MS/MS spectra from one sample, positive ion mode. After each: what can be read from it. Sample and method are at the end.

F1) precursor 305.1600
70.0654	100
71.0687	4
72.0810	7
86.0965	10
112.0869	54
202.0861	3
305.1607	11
Fragments: 112.0869 C5H10N3+, 70.0654 C4H8N+. Tentative composition C15H21N4O3+. Estimated probability 0.54. RT 2.2 min.
Possible structures for C15H20N4O3 [M+H]+ (probability): COc1cc(C=CC(=O)NC2CCCN2C(=N)N)ccc1O (in silico) 0.13; other 0.87

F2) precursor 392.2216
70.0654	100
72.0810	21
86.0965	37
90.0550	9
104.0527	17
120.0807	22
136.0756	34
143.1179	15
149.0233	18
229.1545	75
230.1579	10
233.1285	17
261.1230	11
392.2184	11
Low-mass fragments fit 90.0550 C3H8NO2+, 86.0965 C5H12N+, 72.0810 C4H10N+, 70.0654 C4H8N+. Commonly read as 86.0965 (leucine or isoleucine immonium), 70.0654 (proline immonium), though other structures fit. Candidate ion formulas, none certain: C17H34N3O5S+, score 0.09. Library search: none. RT 2.1 min.

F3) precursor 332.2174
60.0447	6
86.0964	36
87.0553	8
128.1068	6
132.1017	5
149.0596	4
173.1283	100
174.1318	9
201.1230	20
[M+H]+ of C15H29N3O5; a weak lead is Ser-Ile-Leu, CCC(C)C(NC(=O)C(N)CO)C(=O)NC(CC(C)C)C(=O)O or something close to it. Estimated probability 0.51. RT 2.2 min.
Possible structures for C15H29N3O5 [M+H]+ (probability): Ser-Ile-Ile, CCC(C)C(NC(=O)C(NC(=O)C(N)CO)C(C)CC)C(=O)O 0.16; Ser-Ile-Leu, CCC(C)C(NC(=O)C(N)CO)C(=O)NC(CC(C)C)C(=O)O 0.10; Ser-Leu-Leu, CC(C)CC(NC(=O)C(CC(C)C)NC(=O)C(N)CO)C(=O)O 0.04; Ser-Leu-Ile, CCC(C)C(NC(=O)C(CC(C)C)NC(=O)C(N)CO)C(=O)O 0.04; other 0.66

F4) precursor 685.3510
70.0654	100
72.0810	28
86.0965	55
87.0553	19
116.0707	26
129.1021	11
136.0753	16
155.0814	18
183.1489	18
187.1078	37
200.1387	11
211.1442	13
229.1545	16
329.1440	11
Tentative composition C29H49N8O11+. This ion alone may not settle the call. Estimated probability 0.89. RT 2.1 min.

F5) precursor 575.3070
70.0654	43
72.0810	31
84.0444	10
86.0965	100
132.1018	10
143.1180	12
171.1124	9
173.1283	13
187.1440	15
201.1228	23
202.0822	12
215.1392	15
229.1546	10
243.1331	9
Tentative composition C24H43N6O10+. This scan alone may not settle the call. Estimated probability 0.51. RT 2.2 min.

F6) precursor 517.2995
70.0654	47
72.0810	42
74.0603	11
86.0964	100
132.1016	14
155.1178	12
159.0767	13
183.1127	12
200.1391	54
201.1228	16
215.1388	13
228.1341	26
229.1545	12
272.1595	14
Low-mass fragments fit 86.0964 C5H12N+, 74.0603 C3H8NO+, 72.0810 C4H10N+, 70.0654 C4H8N+. Commonly read as 86.0964 (leucine or isoleucine immonium), 70.0654 (proline immonium), though other structures fit. Candidate ion formulas, none certain: C27H41N4O6+, score 0.10. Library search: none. RT 2.2 min.

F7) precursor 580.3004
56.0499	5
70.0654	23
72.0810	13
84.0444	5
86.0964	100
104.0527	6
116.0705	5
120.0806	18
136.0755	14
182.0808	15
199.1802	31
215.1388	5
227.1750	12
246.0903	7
Low-mass fragments fit 116.0705 C5H10NO2+, 86.0964 C5H12N+, 84.0444 C4H6NO+, 72.0810 C4H10N+, 70.0654 C4H8N+, 56.0499 C3H6N+. Commonly read as 86.0964 (leucine or isoleucine immonium), 70.0654 (proline immonium), though other structures fit. No confident formula. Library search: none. RT 2.1 min.

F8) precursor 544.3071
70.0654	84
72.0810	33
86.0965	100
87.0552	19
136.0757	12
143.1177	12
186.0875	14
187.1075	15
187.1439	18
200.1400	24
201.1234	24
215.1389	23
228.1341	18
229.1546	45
Low-mass fragments fit 87.0552 C3H7N2O+, 86.0965 C5H12N+, 72.0810 C4H10N+, 70.0654 C4H8N+. Commonly read as 86.0965 (leucine or isoleucine immonium), 70.0654 (proline immonium), though other structures fit. No confident formula. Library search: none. RT 2.2 min.

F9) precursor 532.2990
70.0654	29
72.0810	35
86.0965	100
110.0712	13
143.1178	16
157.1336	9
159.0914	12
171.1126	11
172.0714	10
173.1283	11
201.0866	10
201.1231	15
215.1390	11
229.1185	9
Likely formula C23H41N5O9 ([M+H]+, ion C23H42N5O9+). Estimated probability 0.88. RT 2.2 min.

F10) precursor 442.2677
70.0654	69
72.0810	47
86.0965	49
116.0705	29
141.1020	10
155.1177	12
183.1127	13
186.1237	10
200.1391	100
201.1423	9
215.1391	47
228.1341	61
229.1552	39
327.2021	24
Fragment formulas: 228.1341 C10H18N3O3+, 215.1391 C10H19N2O3+, 200.1391 C9H18N3O2+, 86.0965 C5H12N+, 72.0810 C4H10N+, 70.0654 C4H8N+. Likely formula C20H35N5O6 ([M+H]+, ion C20H36N5O6+). Estimated probability 0.90. RT 2.1 min.
Possible structures for C20H35N5O6 [M+H]+ (probability): CCC(C)C(NC(=O)C(N)CC(N)=O)C(=O)NC(C(=O)N1CCCC1C(=O)O)C(C)C (in silico) 0.10; CC(C)CC(NC(=O)C(N)CC(N)=O)C(=O)NC(C(=O)N1CCCC1C(=O)O)C(C)C (in silico) 0.03; other 0.87

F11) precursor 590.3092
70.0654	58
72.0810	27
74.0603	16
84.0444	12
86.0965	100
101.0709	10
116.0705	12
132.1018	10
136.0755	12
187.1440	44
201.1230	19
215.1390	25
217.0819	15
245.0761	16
Tentative composition C30H49NNaO7S+. This spectrum alone may not be enough to confirm it. Estimated probability 0.62. RT 2.2 min.

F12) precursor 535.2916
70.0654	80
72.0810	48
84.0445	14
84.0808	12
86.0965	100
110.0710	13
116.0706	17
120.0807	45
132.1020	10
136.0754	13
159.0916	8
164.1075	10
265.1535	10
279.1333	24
Low-mass fragments fit 164.1075 C10H14NO+, 159.0916 C10H11N2+, 116.0706 C5H10NO2+, 86.0965 C5H12N+, 84.0808 C5H10N+, 84.0445 C4H6NO+, 72.0810 C4H10N+, 70.0654 C4H8N+. Commonly read as 86.0965 (leucine or isoleucine immonium), 70.0654 (proline immonium), though other structures fit. No confident formula. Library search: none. RT 2.2 min.

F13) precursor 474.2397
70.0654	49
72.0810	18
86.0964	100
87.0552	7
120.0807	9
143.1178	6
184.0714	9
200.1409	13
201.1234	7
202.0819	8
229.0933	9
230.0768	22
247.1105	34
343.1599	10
Low-mass fragments fit 87.0552 C3H7N2O+, 86.0964 C5H12N+, 72.0810 C4H10N+, 70.0654 C4H8N+. Commonly read as 70.0654 (proline immonium), though other structures fit. No confident formula. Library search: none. RT 2.2 min.

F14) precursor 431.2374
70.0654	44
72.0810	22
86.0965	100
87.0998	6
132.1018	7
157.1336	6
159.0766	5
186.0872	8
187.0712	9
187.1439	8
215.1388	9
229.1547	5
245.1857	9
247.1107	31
Low-mass fragments fit 86.0965 C5H12N+, 72.0810 C4H10N+, 70.0654 C4H8N+. Commonly read as 86.0965 (leucine or isoleucine immonium), 70.0654 (proline immonium), though other structures fit. No confident formula. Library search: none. RT 2.2 min.

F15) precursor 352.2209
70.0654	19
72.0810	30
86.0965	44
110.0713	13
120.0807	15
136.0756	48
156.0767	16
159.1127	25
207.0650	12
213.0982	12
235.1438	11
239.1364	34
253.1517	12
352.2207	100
Likely formula C16H31N3O4 ([M+Na]+, ion C16H31N3NaO4+). This scan alone may not settle the call. Estimated probability 0.87. RT 2.1 min.

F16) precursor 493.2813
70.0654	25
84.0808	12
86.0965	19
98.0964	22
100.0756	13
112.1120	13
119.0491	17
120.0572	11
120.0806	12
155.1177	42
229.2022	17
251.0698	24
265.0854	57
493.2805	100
Fragment formulas: 265.0854 C17H13O3+, 251.0698 C16H11O3+, 155.1177 C8H15N2O+, 98.0964 C6H12N+, 86.0965 C5H12N+, 70.0654 C4H8N+. [M+H]+ of C28H36N4O4; a weak lead is O=C1C2c3cc(ccc3OC2c2ccc(O)cc2)C2CC(O)=NCCCN1CCCCNCCCN2 or something close to it. Estimated probability 0.51. RT 2.1 min.
Possible structures for C28H36N4O4 [M+H]+ (probability): O=C1C2c3cc(ccc3OC2c2ccc(O)cc2)C2CC(O)=NCCCN1CCCCNCCCN2 0.35; O=C1CC2NCCCNCCCCN(CCCN1)C(=O)C=Cc1ccc(O)c(c1)Oc1ccc2cc1 0.12; O=C1CC2NCCCNCCCCN(CCCN1)C(=O)C1c3c(cccc32)OC1c1ccc(O)cc1 0.11; O=C1CC2NCCCCNCCCN(CCCN1)C(=O)C1c3cc2ccc3OC1c1ccc(O)cc1 0.06; other 0.36

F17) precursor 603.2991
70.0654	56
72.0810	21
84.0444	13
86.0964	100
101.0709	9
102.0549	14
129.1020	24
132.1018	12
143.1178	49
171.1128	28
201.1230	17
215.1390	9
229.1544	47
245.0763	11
Tentative composition C25H43N6O11+. This scan alone may not settle the call. Estimated probability 0.66. RT 2.2 min.

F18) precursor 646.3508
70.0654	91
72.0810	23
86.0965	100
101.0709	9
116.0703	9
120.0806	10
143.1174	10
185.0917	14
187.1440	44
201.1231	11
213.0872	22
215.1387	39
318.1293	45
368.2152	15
Low-mass fragments fit 116.0703 C5H10NO2+, 101.0709 C4H9N2O+, 86.0965 C5H12N+, 72.0810 C4H10N+, 70.0654 C4H8N+. Commonly read as 86.0965 (leucine or isoleucine immonium), 70.0654 (proline immonium), though other structures fit. No confident formula. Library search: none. RT 2.2 min.

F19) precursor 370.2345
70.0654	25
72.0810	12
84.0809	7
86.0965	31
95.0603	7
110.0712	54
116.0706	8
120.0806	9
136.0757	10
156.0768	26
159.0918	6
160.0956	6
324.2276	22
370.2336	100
Low-mass fragments fit 116.0706 C5H10NO2+, 95.0603 C5H7N2+, 86.0965 C5H12N+, 84.0809 C5H10N+, 72.0810 C4H10N+, 70.0654 C4H8N+. Commonly read as 86.0965 (leucine or isoleucine immonium), 70.0654 (proline immonium), though other structures fit. Candidate ion formulas, none certain: C18H32N3O5+, score 0.42. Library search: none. RT 2.1 min.

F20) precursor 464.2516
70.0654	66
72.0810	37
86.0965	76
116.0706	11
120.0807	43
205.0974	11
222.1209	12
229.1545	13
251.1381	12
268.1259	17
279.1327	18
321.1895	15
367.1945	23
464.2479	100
Low-mass fragments fit 116.0706 C5H10NO2+, 86.0965 C5H12N+, 72.0810 C4H10N+, 70.0654 C4H8N+. Commonly read as 86.0965 (leucine or isoleucine immonium), 70.0654 (proline immonium), though other structures fit. No confident formula. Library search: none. RT 2.1 min.

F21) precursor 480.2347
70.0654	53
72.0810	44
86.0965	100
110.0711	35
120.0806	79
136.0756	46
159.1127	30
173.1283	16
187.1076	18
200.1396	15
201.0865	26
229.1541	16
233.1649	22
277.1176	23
Low-mass fragments fit 86.0965 C5H12N+, 72.0810 C4H10N+, 70.0654 C4H8N+. Commonly read as 86.0965 (leucine or isoleucine immonium), 70.0654 (proline immonium), though other structures fit. No confident formula. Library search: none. RT 2.2 min.

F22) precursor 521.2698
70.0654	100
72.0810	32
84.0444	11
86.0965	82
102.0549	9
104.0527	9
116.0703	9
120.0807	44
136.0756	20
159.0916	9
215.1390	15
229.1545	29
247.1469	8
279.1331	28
Likely formula C24H36N6O7 ([M+H]+, ion C24H37N6O7+). Class: Polypeptides. This scan alone may not settle the call. Estimated probability 0.92. RT 2.3 min.
Possible structures for C24H36N6O7 [M+H]+ (probability): CCC(C)C(NC(=O)CNC(=O)C(Cc1ccccc1)NC(=O)C(C)N)C(=O)NC(CC(N)=O)C(=O)O 0.40; other 0.60

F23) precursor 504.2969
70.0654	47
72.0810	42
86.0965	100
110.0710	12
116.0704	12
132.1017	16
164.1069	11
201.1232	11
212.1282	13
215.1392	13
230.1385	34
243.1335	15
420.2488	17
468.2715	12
Low-mass fragments fit 116.0704 C5H10NO2+, 86.0965 C5H12N+, 72.0810 C4H10N+, 70.0654 C4H8N+. Commonly read as 86.0965 (leucine or isoleucine immonium), 70.0654 (proline immonium), though other structures fit. No confident formula. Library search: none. RT 2.2 min.

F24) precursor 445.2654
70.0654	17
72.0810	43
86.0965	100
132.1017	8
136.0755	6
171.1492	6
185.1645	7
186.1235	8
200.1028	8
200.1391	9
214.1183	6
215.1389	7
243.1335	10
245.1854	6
Likely formula C20H36N4O7 ([M+H]+, ion C20H37N4O7+). This scan alone may not settle the call. Estimated probability 0.86. RT 2.2 min.

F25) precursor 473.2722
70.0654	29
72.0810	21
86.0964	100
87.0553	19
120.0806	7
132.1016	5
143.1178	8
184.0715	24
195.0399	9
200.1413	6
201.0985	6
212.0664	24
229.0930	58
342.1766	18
Likely formula C20H36N6O7 ([M+H]+, ion C20H37N6O7+). Estimated probability 0.86. RT 2.1 min.

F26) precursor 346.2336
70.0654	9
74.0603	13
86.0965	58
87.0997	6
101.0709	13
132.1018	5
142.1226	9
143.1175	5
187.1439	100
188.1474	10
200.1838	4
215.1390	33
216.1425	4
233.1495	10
[M+H]+ of C16H31N3O5; a weak lead is Thr-Leu-Ile, CCC(C)C(NC(=O)C(CC(C)C)NC(=O)C(N)C(C)O)C(=O)O or something close to it. Estimated probability 0.52. RT 2.3 min.
Possible structures for C16H31N3O5 [M+H]+ (probability): Thr-Ile-Ile, CCC(C)C(NC(=O)C(NC(=O)C(N)C(C)O)C(C)CC)C(=O)O 0.13; Thr-Ile-Leu, CCC(C)C(NC(=O)C(N)C(C)O)C(=O)NC(CC(C)C)C(=O)O 0.07; Thr-Leu-Ile, CCC(C)C(NC(=O)C(CC(C)C)NC(=O)C(N)C(C)O)C(=O)O 0.05; other 0.75

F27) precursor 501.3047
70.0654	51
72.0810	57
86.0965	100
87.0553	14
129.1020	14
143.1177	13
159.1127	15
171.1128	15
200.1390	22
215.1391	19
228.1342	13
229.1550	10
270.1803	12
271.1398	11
Assigned ions: 86.0965 C5H12N+, 72.0810 C4H10N+. Likely formula C22H40N6O7 ([M+H]+, ion C22H41N6O7+). Estimated probability 0.76. RT 2.2 min.

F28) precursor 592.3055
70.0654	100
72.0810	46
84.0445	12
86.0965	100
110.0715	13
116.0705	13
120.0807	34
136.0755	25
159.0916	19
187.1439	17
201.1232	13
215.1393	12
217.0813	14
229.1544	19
Low-mass fragments fit 159.0916 C10H11N2+, 116.0705 C5H10NO2+, 86.0965 C5H12N+, 84.0445 C4H6NO+, 72.0810 C4H10N+, 70.0654 C4H8N+. Commonly read as 159.0916 (tryptophan immonium), 86.0965 (leucine or isoleucine immonium), 70.0654 (proline immonium), though other structures fit. No confident formula. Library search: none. RT 2.2 min.

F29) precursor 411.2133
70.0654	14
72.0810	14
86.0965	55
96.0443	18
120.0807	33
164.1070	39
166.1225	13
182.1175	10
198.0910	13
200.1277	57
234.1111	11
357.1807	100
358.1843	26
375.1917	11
Neutral losses: 2 H2O to 375.1917, 3 H2O to 357.1807. Likely formula C20H30N2O7 ([M+H]+, ion C20H31N2O7+). This scan alone may not settle the call. Estimated probability 0.72. RT 2.1 min.

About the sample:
Species: Mus musculus
Instrument: Q Exactive
Strain: C57BL/6N
Material: feces
Method: C18 UHPLC, Q Exactive, positive mode
Title: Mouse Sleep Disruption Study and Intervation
Keywords: Sleep Disruption
Repository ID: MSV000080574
